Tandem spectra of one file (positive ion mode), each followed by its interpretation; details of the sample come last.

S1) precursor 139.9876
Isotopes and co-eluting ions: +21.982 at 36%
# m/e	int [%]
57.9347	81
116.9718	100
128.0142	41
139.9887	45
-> Reads as inorganic or metal-containing ion. A better scan would help confirm this. Estimated probability 0.78. Elutes at 690 s. Collision energy 50.

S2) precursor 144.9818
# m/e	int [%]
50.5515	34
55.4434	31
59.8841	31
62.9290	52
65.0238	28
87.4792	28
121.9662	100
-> Reads as inorganic or metal-containing ion. A better scan would help confirm this. Estimated probability 0.78. The spectrum may be mixed. Elutes at 696 s. Collision energy 50.

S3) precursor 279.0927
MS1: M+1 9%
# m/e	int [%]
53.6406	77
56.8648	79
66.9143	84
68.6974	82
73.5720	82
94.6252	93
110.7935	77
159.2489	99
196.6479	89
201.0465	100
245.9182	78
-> Tentatively Triphenylphosphine oxide, O=P(c1ccccc1)(c1ccccc1)c1ccccc1 or a related isomer (C18H15OP, [M+H]+). Some main peaks are unassigned, so the spectrum may be mixed. Elutes at 699 s. Collision energy 50.

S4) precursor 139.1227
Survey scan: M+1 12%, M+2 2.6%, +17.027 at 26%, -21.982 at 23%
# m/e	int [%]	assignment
42.0338	6	C2H4N+ (C6H11N lost)
44.0495	5	C2H6N+ (C6H9N lost)
48.9258	4
70.0649	6	C4H8N+ (C4H7N lost)
87.9058	5
92.1105	14
98.0967	10	C6H12N+ (C2H3N lost)
111.0919	13	C6H11N2+ (C2H4 lost)
121.0402	5
139.1228	100	precursor
-> Composition C8H15N2+; not identified further. Estimated probability 0.99. Elutes at 700 s. Collision energy 50.

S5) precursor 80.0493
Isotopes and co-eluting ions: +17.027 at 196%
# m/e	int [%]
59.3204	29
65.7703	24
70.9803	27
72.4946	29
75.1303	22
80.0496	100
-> Tentative composition C5H6N+. Possibly formed in the source. Some main peaks are unassigned, so the spectrum may be mixed. Elutes at 707 s. Collision energy 50.

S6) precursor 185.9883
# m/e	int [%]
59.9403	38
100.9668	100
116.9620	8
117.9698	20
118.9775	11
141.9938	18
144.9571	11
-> Reads as inorganic or metal-containing ion. Estimated probability 0.80. The spectrum may be mixed. Elutes at 711 s. Collision energy 50.

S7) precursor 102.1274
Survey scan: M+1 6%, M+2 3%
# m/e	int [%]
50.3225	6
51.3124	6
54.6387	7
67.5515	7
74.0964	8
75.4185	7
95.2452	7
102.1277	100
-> Composition C6H16N+; not identified further. A better scan would help confirm this. Elutes at 712 s. Collision energy 50.

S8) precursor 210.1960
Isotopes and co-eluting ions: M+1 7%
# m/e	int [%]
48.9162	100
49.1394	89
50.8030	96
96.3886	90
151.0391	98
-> Tentative composition C12H24N3+. A better scan would help confirm this. Some main peaks are unassigned, so the spectrum may be mixed. Elutes at 720 s. Collision energy 50.

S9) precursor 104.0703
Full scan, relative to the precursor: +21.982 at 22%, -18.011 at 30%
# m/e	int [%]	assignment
44.0494	41	C2H6N+ (C2H4O2 lost)
50.9072	34
58.0650	100	C3H8N+ (CH2O2 lost)
-> Ion C4H10NO2+, likely [M+H]+ of C4H9NO2; structure open. Likely class: Carboxylic acids and derivatives. Estimated probability 0.74. Elutes at 720 s. Collision energy 50.
Structure candidates for C4H9NO2 [M+H]+, most likely first: 0.26 Dimethylglycine, CN(C)CC(=O)O; 0.05 N-Ethylglycine, CCNCC(=O)O; 0.03 Methyl L-alaninate, COC(=O)C(C)N; 0.66 something else

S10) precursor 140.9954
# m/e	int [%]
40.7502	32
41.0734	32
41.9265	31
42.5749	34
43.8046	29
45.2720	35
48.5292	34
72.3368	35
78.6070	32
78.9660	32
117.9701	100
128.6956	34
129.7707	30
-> Reads as inorganic or metal-containing ion. A better scan would help confirm this. Estimated probability 0.78. The spectrum may be mixed. Elutes at 721 s. Collision energy 50.

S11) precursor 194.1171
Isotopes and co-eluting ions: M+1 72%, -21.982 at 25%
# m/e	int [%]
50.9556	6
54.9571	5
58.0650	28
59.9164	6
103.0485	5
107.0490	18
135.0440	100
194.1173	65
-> Mass differences fit C3H9N to 135.0440. No confident formula. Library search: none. Elutes at 721 s. Collision energy 50.

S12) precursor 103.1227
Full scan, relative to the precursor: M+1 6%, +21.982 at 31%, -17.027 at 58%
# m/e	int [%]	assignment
44.6318	27
44.6343	26
58.0651	74	C3H8N+ (C2H7N lost)
86.0965	100	C5H12N+ (NH3 lost)
87.6802	26
-> Ion C5H15N2+, likely [M+H]+ of C5H14N2; structure open. Likely class: Organonitrogen compounds. Estimated probability 0.99. Elutes at 721 s. Collision energy 50.
Structure candidates for C5H14N2 [M+H]+, most likely first: 0.33 Dimethylaminopropylamine, CN(C)CCCN; 0.04 N'-ethylpropane-1,3-diamine, CCNCCCN; 0.63 something else

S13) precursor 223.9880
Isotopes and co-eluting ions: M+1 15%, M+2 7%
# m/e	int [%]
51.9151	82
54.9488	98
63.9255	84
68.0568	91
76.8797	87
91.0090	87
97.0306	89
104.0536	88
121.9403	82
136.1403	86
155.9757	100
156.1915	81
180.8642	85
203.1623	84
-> Reads as inorganic or metal-containing ion. Estimated probability 0.65. Elutes at 721 s. Collision energy 50.

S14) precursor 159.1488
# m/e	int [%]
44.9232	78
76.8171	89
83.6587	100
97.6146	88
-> Composition C8H19N2O+; not identified further. A better scan would help confirm this. Some main peaks are unassigned, so the spectrum may be mixed. The spectrum may be mixed. Elutes at 722 s. Collision energy 50.

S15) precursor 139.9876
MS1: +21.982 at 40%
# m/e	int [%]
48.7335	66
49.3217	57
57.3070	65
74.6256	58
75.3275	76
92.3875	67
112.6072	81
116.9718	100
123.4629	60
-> Reads as inorganic or metal-containing ion. A better scan would help confirm this. Estimated probability 0.78. Elutes at 723 s. Collision energy 50.

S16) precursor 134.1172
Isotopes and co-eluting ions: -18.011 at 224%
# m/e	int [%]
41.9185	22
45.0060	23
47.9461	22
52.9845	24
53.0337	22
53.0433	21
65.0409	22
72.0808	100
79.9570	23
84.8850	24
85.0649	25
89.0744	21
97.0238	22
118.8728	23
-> Tentative composition C6H16NO2+. Some main peaks are unassigned, so the spectrum may be mixed. Elutes at 724 s. Collision energy 50.

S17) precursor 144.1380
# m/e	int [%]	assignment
72.0809	100	C4H10N+ (C4H8O lost)
94.3955	25
107.5836	22
121.1794	27
-> Ion C8H18NO+, likely [M+H]+ of C8H17NO; structure open. A better scan would help confirm this. Estimated probability 0.74. The spectrum may be mixed. Elutes at 724 s. Collision energy 50.

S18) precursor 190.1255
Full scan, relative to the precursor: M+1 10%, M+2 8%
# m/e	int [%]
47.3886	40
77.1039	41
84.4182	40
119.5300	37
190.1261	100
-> Composition C9H20NOS+; not identified further. A better scan would help confirm this. Some main peaks are unassigned, so the spectrum may be mixed. Elutes at 725 s. Collision energy 50.

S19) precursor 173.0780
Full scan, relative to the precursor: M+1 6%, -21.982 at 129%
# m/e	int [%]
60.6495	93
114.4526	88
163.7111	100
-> Composition C6H14NaO4+; not identified further. Another ion of the same compound would help confirm this. Some main peaks are unassigned, so the spectrum may be mixed. Elutes at 725 s. Collision energy 50.

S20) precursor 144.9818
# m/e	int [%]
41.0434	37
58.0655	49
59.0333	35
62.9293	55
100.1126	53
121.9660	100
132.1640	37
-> Reads as inorganic or metal-containing ion. A better scan would help confirm this. Estimated probability 0.78. The spectrum may be mixed. Elutes at 726 s. Collision energy 50.

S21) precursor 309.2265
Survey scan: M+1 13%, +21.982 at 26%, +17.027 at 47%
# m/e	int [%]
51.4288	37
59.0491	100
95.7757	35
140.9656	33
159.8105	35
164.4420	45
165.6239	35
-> Composition C15H33O6+; not identified further. Some main peaks are unassigned, so the spectrum may be mixed. Elutes at 727 s. Collision energy 50.

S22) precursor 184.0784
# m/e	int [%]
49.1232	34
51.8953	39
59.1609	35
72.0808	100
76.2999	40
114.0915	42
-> Tentative composition C9H14NOS+. A better scan would help confirm this. Some main peaks are unassigned, so the spectrum may be mixed. The spectrum may be mixed. Elutes at 727 s. Collision energy 50.

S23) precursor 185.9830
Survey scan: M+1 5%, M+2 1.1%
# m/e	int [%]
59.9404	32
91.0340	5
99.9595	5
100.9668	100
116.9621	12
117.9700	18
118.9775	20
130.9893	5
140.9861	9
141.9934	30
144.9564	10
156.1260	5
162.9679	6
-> Reads as inorganic or metal-containing ion. Estimated probability 0.80. Elutes at 728 s. Collision energy 50.

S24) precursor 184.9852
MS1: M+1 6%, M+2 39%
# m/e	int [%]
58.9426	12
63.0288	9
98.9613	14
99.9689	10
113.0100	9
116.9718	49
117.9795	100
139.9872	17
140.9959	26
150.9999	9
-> Reads as inorganic or metal-containing ion. Estimated probability 0.80. Elutes at 728 s. Collision energy 50.

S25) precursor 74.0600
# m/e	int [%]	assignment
46.0650	100	C2H8N+ (CO lost)
56.0495	4	C3H6N+ (H2O lost)
74.0599	5	precursor
-> Tentatively Dimethylformamide, CN(C)C=O (C3H7NO, [M+H]+). Estimated probability 0.53. The spectrum may be mixed. Elutes at 729 s. Collision energy 50.
Structure candidates for C3H7NO [M+H]+, most likely first: 0.53 Dimethylformamide, CN(C)C=O; 0.13 N-Methylacetamide, CNC(C)=O; 0.04 Aminoacetone, CC(=O)CN; 0.03 Propanamide, CCC(N)=O; 0.27 something else

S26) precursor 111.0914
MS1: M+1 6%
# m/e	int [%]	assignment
65.2135	1
70.0650	16	C4H8N+ (C2H3N lost)
90.0577	1
111.0915	100	precursor
-> Composition C6H11N2+; not identified further. A better scan would help confirm this. Estimated probability 0.97. Elutes at 729 s. Collision energy 50.

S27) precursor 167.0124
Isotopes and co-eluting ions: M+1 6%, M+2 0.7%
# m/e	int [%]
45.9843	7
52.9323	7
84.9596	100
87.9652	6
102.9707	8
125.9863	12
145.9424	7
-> Reads as calcium adduct ion (CaC5H7N2O2+). Estimated probability 0.89. Elutes at 733 s. Collision energy 50.

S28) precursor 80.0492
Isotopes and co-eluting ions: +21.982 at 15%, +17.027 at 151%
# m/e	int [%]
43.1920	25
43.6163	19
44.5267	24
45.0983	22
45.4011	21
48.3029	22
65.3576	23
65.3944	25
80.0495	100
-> Tentative composition C5H6N+. Possibly formed in the source. Some main peaks are unassigned, so the spectrum may be mixed. Elutes at 733 s. Collision energy 50.

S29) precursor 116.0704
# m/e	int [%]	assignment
50.9200	13
70.0650	100	C4H8N+ (CH2O2 lost)
72.0807	90	C4H10N+ (CO2 lost)
85.0184	16
98.0964	18
116.0707	20	precursor
-> Ion C5H10NO2+, likely [M+H]+ of C5H9NO2; structure open. Estimated probability 0.79. The spectrum may be mixed. Elutes at 738 s. Collision energy 50.

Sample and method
Mass spectrometer: Thermo Orbitrap Exploris 240
Run type: blank
Project: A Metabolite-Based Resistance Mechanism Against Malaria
